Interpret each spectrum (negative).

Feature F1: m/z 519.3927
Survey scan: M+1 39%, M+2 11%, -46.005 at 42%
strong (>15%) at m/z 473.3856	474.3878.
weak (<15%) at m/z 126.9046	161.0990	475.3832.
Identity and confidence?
Best ion formula, uncertain: C28H55O8-. A better scan would help confirm this. (p = 0.85). Retention time: 595 s.
Annotated peaks: 473.3856 = C27H53O6- loss of CH2O2

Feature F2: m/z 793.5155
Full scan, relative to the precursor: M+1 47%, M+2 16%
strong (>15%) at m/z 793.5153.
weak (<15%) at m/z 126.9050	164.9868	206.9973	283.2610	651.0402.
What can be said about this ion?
Best ion formula, uncertain: C41H77O12S-. Retention time: 597 s.

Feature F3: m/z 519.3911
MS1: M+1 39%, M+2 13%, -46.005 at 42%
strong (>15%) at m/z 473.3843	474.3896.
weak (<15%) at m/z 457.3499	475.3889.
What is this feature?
Best ion formula, uncertain: C28H55O8-. A better scan would help confirm this. (p = 0.87). Retention time: 597 s.
Annotated peaks: 473.3843 = C27H53O6- loss of CH2O2

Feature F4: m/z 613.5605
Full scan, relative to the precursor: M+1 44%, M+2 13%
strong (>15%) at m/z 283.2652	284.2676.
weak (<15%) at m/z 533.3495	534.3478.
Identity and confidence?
Formula candidates: C38H77O3S-, score 0.12. Retention time: 598 s.

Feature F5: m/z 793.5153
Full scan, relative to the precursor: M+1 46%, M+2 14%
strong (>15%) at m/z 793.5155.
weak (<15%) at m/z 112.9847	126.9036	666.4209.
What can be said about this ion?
Best ion formula, uncertain: C41H77O12S-. A better scan would help confirm this. Retention time: 599 s.

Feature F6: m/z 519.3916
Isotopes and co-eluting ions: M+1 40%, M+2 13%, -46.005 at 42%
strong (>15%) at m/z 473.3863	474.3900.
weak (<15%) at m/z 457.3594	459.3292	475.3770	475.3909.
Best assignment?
The ion is C28H55O8-. A better scan would help confirm this. (p = 0.91). Retention time: 600 s.
Annotated peaks: 473.3863 = C27H53O6- loss of CH2O2

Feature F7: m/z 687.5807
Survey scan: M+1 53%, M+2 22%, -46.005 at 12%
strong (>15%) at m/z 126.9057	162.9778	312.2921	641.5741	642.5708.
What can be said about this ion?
Best ion formula, uncertain: C40H79O8-. A better scan would help confirm this. Much of the strong signal is not assigned to this ion. Retention time: 603 s.

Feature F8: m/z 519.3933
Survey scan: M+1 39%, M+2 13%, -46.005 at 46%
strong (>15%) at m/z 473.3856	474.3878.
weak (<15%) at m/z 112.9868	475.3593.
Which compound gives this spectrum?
The ion is C28H55O8-. A better scan would help confirm this. (p = 0.95). Retention time: 603 s.
Annotated peaks: 473.3856 = C27H53O6- loss of CH2O2

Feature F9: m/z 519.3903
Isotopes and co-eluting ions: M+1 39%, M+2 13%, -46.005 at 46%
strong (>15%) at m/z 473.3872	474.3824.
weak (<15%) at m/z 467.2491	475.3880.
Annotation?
Best ion formula, uncertain: C28H55O8-. Retention time: 607 s.

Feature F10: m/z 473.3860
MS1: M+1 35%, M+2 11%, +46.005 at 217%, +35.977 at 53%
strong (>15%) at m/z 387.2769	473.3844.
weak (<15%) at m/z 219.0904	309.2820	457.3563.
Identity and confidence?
Best ion formula, uncertain: C27H53O6-. This ion alone may not settle the call. Retention time: 607 s.

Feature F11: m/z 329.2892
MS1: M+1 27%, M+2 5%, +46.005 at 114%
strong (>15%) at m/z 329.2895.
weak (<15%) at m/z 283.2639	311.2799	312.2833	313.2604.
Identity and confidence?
Best ion formula, uncertain: C20H41OS-. A better scan would help confirm this. Retention time: 609 s.

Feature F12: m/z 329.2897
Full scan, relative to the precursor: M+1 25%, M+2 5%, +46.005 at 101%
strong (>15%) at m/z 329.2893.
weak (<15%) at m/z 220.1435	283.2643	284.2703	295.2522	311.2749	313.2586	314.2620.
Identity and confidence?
Best ion formula, uncertain: C20H41OS-. A better scan would help confirm this. Retention time: 610 s.

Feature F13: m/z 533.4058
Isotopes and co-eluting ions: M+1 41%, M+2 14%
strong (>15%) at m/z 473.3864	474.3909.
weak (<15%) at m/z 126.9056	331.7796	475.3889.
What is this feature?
Formula candidates: C29H57O8-, score 0.72. Retention time: 610 s.

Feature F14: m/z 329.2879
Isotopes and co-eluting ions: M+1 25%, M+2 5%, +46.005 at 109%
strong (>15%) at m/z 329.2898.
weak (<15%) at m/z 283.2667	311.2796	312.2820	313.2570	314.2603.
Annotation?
Best ion formula, uncertain: C20H41OS-. A better scan would help confirm this. Retention time: 612 s.

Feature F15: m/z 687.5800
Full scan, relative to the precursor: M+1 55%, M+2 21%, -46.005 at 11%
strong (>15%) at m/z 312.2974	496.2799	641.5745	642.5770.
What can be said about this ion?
Best ion formula, uncertain: C40H79O8-. A better scan would help confirm this. Retention time: 613 s.

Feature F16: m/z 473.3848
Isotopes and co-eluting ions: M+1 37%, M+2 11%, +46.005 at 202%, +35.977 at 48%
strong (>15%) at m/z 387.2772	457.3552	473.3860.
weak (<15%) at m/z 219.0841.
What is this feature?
Best ion formula, uncertain: C27H53O6-. This ion alone may not settle the call. Retention time: 613 s.

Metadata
Source: Asparagopsis taxiformis
Instrument: Bruker timsTOF
Sampling year: 2023
Extract: crude extract
Time: Spring
Material: gametophyte thalli
Sample metadata: fractiontype: Crude; site: Bat galim
Study: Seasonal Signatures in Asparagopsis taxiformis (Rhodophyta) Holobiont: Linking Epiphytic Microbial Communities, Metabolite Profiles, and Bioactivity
